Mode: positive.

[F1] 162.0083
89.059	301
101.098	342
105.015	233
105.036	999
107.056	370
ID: Unassigned. Observed at 181 s.

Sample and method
Instrument: maXis
Run type: blank
Method: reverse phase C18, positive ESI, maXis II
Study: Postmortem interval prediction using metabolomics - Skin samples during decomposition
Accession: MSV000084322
